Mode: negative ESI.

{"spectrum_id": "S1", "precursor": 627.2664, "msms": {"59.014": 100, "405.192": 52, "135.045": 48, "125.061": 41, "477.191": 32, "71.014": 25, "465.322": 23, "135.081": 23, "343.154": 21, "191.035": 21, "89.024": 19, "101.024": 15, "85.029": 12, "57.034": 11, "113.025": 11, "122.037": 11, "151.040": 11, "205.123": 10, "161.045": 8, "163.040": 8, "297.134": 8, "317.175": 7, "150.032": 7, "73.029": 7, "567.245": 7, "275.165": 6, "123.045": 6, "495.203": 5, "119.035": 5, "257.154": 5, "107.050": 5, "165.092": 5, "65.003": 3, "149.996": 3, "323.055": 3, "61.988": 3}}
Ion formula probably C30H43O14-. (p = 0.83). Energy setting: 27.5.
Assigned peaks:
  567.245 C28H39O12-
  495.203 C28H31O8-
  477.191 C28H29O7-
  405.192 C22H29O7-
  297.134 C15H21O6-
  275.165 C17H23O3-
  205.123 C13H17O2-
  191.035 C10H7O4-
  165.092 C10H13O2-
  163.040 C9H7O3-
  161.045 C6H9O5-
  151.040 C8H7O3-
  135.081 C9H11O-
  135.045 C8H7O2-
  125.061 C7H9O2-
  123.045 C7H7O2-
  122.037 C7H6O2-•
  119.035 C4H7O4-
  113.025 C5H5O3-
  107.050 C7H7O-
  101.024 C4H5O3-
  89.024 C3H5O3-
  85.029 C4H5O2-
  73.029 C3H5O2-
  71.014 C3H3O2-
  59.014 C2H3O2-
  57.034 C3H5O-

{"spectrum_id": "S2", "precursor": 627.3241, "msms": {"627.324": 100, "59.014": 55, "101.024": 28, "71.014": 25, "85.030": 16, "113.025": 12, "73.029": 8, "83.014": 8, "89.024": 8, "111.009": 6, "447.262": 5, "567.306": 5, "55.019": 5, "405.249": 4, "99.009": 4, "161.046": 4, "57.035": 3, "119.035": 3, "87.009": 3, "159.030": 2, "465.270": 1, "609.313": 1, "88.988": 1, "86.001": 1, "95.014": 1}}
Candidate ion formulas, none certain: C28H51O15- 0.85. The first would be C27H50O13 as [M+HCOO]-. Under C28H51O15-: fragment formulas: 447.262 C22H39O9-, 405.249 C20H37O8-, 161.046 C6H9O5-, 159.030 C6H7O5-, 119.035 C4H7O4-, 113.025 C5H5O3-, 111.009 C5H3O3-, 101.024 C4H5O3-, 99.009 C4H3O3-, 89.024 C3H5O3-, 87.009 C3H3O3-, 85.030 C4H5O2-, 83.014 C4H3O2-, 73.029 C3H5O2-, 71.014 C3H3O2-, 59.014 C2H3O2-, 57.035 C3H5O-, 55.019 C3H3O-. Energy setting: 27.5.

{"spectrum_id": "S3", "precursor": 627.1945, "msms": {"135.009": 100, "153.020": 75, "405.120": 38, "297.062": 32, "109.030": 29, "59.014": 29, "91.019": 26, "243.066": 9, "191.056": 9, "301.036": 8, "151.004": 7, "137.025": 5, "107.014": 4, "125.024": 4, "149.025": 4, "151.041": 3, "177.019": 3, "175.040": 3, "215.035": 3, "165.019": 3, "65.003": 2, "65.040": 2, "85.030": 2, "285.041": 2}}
[M+CH3COO]- of C26H32O14; a weak lead is O=C(OCc1ccccc1)c1c(OC2OC(CO)C(O)C(O)C2O)cccc1OC1OC(CO)C(O)C(O)C1O or something close to it. Class: Organooxygen compounds. (p = 0.52). Energy setting: 27.5.
Ranked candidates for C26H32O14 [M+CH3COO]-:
  O=C(OCc1ccccc1)c1c(OC2OC(CO)C(O)C(O)C2O)cccc1OC1OC(CO)C(O)C(O)C1O: 38%
  not listed: 62%
Assigned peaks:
  405.120 C20H21O9-
  301.036 C15H9O7-
  297.062 C13H13O8-
  243.066 C14H11O4-
  191.056 C7H11O6-
  153.020 C7H5O4-
  137.025 C7H5O3-
  109.030 C6H5O2-
  59.014 C2H3O2-

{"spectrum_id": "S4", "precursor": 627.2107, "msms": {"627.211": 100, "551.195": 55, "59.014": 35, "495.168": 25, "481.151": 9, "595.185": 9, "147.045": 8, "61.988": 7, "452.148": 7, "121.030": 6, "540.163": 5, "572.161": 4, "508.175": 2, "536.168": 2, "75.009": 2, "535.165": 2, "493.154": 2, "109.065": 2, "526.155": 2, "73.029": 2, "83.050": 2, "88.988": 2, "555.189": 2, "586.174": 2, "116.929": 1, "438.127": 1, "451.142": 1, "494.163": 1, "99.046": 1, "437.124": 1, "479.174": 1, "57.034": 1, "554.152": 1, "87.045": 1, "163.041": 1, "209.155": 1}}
Precursor loses CH4O to 595.185. Small ions: 59.014 C2H3O2-. Energy setting: 27.5.

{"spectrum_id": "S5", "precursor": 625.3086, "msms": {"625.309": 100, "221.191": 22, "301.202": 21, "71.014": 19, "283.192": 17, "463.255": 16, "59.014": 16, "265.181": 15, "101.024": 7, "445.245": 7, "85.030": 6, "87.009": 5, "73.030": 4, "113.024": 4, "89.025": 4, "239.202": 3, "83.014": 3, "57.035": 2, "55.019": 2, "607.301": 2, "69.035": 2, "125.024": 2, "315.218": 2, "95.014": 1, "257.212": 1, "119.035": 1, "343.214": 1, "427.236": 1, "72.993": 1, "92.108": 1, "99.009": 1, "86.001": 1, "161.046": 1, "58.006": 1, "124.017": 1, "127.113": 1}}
Ion formula probably C28H49O15-. (p = 0.60). Energy setting: 27.5.
Assigned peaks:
  625.309 precursor
  463.255 C22H39O10-
  445.245 C22H37O9-
  427.236 C22H35O8-
  343.214 C18H31O6-
  315.218 C17H31O5-
  301.202 C16H29O5-
  283.192 C16H27O4-
  265.181 C16H25O3-
  257.212 C15H29O3-
  239.202 C15H27O2-
  221.191 C15H25O-
  125.024 C6H5O3-
  119.035 C4H7O4-
  113.024 C5H5O3-
  101.024 C4H5O3-
  95.014 C5H3O2-
  89.025 C3H5O3-
  87.009 C3H3O3-
  85.030 C4H5O2-
  83.014 C4H3O2-
  73.030 C3H5O2-
  71.014 C3H3O2-
  69.035 C4H5O-
  59.014 C2H3O2-
  57.035 C3H5O-
  55.019 C3H3O-

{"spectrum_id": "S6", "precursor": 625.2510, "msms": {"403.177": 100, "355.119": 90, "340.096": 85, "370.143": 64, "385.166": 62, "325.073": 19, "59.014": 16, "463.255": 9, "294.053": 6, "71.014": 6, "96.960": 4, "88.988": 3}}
Ion C30H41O14-, likely [M+CH3COO]- of C28H38O12; structure open. (p = 0.80). Energy setting: 27.5.
Assigned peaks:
  403.177 C22H27O7-
  385.166 C22H25O6-
  370.143 C21H22O6-•
  355.119 C20H19O6-
  340.096 C19H16O6-•
  325.073 C18H13O6-
  71.014 C3H3O2-
  59.014 C2H3O2-

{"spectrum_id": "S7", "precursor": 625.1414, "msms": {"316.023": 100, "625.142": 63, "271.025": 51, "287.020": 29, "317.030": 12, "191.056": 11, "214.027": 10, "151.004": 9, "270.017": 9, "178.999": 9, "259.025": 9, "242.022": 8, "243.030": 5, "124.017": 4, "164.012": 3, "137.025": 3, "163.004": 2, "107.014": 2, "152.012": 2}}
[M-H]- of C27H30O17; a weak lead is myricetin 3-O-[beta-glucosyl-(1->2)-rhamnoside], CC1OC(Oc2c(-c3cc(O)c(O)c(O)c3)oc3cc(O)cc(O)c3c2=O)C(OC2OC(CO)C(O)C(O)C2O)C(O)C1O or something close to it. Class: Flavonoids. (p = 0.53). Energy setting: 27.5.
Ranked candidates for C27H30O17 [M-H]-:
  myricetin 3-O-[beta-glucosyl-(1->2)-rhamnoside], CC1OC(Oc2c(-c3cc(O)c(O)c(O)c3)oc3cc(O)cc(O)c3c2=O)C(OC2OC(CO)C(O)C(O)C2O)C(O)C1O: 23%
  myricetin-3-rutinoside, CC1OC(OCC2OC(Oc3c(-c4cc(O)c(O)c(O)c4)oc4cc(O)cc(O)c4c3=O)C(O)C(O)C2O)C(O)C(O)C1O: 13%
  CC1OC(Oc2c(-c3cc(O)c(O)c(O)c3)oc3cc(O)cc(O)c3c2=O)C(O)C(OC2OC(CO)C(O)C(O)C2O)C1O: 5%
  not listed: 59%
Assigned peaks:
  625.142 precursor
  317.030 C15H9O8-
  316.023 C15H8O8-•
  259.025 C13H7O6-
  243.030 C13H7O5-
  191.056 C7H11O6-

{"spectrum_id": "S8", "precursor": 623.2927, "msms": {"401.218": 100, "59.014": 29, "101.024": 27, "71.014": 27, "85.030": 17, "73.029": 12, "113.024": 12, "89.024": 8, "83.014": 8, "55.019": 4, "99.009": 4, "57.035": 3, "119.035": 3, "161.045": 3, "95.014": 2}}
Ion formula probably C28H47O15-. (p = 0.86). Energy setting: 27.5.
Assigned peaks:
  401.218 C20H33O8-
  113.024 C5H5O3-
  101.024 C4H5O3-
  89.024 C3H5O3-
  85.030 C4H5O2-
  83.014 C4H3O2-
  73.029 C3H5O2-
  71.014 C3H3O2-
  59.014 C2H3O2-
  55.019 C3H3O-

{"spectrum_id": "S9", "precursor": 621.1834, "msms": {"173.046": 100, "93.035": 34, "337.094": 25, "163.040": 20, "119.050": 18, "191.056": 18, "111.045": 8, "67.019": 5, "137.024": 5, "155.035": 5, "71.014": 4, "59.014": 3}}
Candidate ion formulas, none certain: C29H33O15- 0.82. The first would be C29H34O15 as [M-H]-. Under C29H33O15-: fragments: 337.094 C16H17O8-, 191.056 C7H11O6-, 173.046 C7H9O5-, 163.040 C9H7O3-, 155.035 C7H7O4-, 137.024 C7H5O3-, 119.050 C8H7O-, 111.045 C6H7O2-, 93.035 C6H5O-, 67.019 C4H3O-. Energy setting: 27.5.

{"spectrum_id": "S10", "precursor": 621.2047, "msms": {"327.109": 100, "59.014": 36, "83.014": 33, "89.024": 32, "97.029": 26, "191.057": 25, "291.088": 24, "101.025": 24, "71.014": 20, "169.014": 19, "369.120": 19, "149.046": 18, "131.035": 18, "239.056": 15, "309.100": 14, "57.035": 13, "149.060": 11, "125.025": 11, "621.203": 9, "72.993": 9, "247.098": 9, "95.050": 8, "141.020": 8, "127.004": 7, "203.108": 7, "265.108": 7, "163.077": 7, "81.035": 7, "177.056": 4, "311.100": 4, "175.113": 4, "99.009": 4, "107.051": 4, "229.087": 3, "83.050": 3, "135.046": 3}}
Ion formula probably C26H37O17-. (p = 0.59). Energy setting: 27.5.
Assigned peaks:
  621.203 precursor
  369.120 C17H21O9-
  327.109 C15H19O8-
  291.088 C15H15O6-
  265.108 C14H17O5-
  247.098 C14H15O4-
  239.056 C11H11O6-
  203.108 C13H15O2-
  191.057 C7H11O6-
  169.014 C7H5O5-
  163.077 C10H11O2-
  149.046 C5H9O5-
  141.020 C6H5O4-
  131.035 C5H7O4-
  127.004 C5H3O4-
  125.025 C6H5O3-
  101.025 C4H5O3-
  97.029 C5H5O2-
  95.050 C6H7O-
  89.024 C3H5O3-
  83.014 C4H3O2-
  81.035 C5H5O-
  72.993 C2HO3-
  71.014 C3H3O2-
  59.014 C2H3O2-
  57.035 C3H5O-

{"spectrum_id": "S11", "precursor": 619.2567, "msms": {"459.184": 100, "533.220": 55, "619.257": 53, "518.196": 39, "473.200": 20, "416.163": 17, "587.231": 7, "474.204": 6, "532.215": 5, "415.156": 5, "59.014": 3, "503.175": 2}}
Precursor loses C6H10O4 to 473.200. Candidate ion formulas, none certain: C36H35N4O6- 0.08. Energy setting: 27.5.

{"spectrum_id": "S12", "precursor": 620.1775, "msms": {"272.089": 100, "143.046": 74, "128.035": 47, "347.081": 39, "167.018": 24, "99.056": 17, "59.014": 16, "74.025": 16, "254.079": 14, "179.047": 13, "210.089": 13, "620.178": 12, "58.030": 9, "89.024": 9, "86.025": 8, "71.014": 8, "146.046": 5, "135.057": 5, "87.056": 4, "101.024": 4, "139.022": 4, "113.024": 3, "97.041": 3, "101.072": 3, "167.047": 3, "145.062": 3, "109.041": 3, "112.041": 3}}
Small ions: 146.046 C5H8NO4-, 143.046 C5H7N2O3-, 128.035 C5H6NO3-, 99.056 C4H7N2O-, 89.024 C3H5O3-, 86.025 C3H4NO2-, 74.025 C2H4NO2-, 71.014 C3H3O2-, 59.014 C2H3O2-, 58.030 C2H4NO-. Possible markers: 74.025 (glycinate). Energy setting: 27.5.

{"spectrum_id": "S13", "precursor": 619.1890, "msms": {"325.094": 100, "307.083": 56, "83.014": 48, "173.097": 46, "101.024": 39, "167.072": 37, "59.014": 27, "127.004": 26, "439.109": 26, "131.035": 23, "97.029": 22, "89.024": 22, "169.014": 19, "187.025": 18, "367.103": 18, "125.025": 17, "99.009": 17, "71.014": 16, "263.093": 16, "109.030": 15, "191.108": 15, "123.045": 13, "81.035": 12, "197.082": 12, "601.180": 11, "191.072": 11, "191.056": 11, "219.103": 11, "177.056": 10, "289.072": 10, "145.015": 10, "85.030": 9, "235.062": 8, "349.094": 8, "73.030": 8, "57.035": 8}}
Ion formula probably C26H35O17-. (p = 0.63). Energy setting: 27.5.
Assigned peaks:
  601.180 C26H33O16-
  439.109 C16H23O14-
  367.103 C17H19O9-
  349.094 C17H17O8-
  325.094 C15H17O8-
  307.083 C15H15O7-
  289.072 C15H13O6-
  263.093 C14H15O5-
  235.062 C12H11O5-
  219.103 C13H15O3-
  197.082 C10H13O4-
  191.108 C12H15O2-
  191.072 C11H11O3-
  191.056 C7H11O6-
  187.025 C7H7O6-
  177.056 C10H9O3-
  173.097 C12H13O-
  169.014 C7H5O5-
  167.072 C9H11O3-
  145.015 C5H5O5-
  131.035 C5H7O4-
  127.004 C5H3O4-
  125.025 C6H5O3-
  123.045 C7H7O2-
  109.030 C6H5O2-
  101.024 C4H5O3-
  99.009 C4H3O3-
  97.029 C5H5O2-
  89.024 C3H5O3-
  85.030 C4H5O2-
  83.014 C4H3O2-
  81.035 C5H5O-
  73.030 C3H5O2-
  71.014 C3H3O2-
  59.014 C2H3O2-
  57.035 C3H5O-

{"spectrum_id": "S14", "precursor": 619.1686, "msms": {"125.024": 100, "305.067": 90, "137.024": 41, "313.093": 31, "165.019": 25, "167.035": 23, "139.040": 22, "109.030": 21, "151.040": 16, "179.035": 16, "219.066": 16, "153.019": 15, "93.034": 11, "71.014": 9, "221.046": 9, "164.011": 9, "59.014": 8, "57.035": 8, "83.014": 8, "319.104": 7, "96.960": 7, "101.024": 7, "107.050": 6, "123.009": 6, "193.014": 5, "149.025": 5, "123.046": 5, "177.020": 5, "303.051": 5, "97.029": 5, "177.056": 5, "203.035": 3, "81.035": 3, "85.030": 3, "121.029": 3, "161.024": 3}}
Small ions: 139.040 C7H7O3-, 125.024 C6H5O3-, 123.046 C7H7O2-, 109.030 C6H5O2-, 107.050 C7H7O-, 101.024 C4H5O3-, 93.034 C6H5O-, 83.014 C4H3O2-, 71.014 C3H3O2-, 59.014 C2H3O2-, 57.035 C3H5O-. Candidate ion formulas, none certain: C29H31O15- 0.43. Energy setting: 27.5.

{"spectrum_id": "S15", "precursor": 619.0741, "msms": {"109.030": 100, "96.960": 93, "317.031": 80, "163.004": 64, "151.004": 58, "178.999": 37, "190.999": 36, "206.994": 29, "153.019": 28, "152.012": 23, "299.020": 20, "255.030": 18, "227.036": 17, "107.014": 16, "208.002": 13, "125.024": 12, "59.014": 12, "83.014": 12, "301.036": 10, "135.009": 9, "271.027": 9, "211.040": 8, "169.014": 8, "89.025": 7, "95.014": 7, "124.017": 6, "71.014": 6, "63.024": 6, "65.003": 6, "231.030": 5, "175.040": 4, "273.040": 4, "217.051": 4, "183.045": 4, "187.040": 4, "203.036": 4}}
Small ions: 125.024 C6H5O3-, 109.030 C6H5O2-, 95.014 C5H3O2-, 89.025 C3H5O3-, 83.014 C4H3O2-, 71.014 C3H3O2-, 63.024 C5H3-, 59.014 C2H3O2-. Energy setting: 27.5.

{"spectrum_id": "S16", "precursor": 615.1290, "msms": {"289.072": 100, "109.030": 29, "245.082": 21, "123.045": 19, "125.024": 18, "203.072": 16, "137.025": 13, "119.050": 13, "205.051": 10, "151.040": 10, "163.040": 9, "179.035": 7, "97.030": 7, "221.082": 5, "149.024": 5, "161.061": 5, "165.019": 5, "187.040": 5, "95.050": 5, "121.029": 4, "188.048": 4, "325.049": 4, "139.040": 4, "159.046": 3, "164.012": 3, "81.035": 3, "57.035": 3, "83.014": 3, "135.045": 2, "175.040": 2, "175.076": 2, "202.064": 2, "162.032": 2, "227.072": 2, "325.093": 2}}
Small ions: 125.024 C6H5O3-, 123.045 C7H7O2-, 109.030 C6H5O2-, 97.030 C5H5O2-. Candidate ion formulas, none certain: C36H23O10- 0.36. Energy setting: 27.5.

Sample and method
Source given for the study: Illicium henryi
Mass spectrometer: Q Exactive
Project: Reference metabolome of Illicium henryi, several tissues, redundant spectra removed
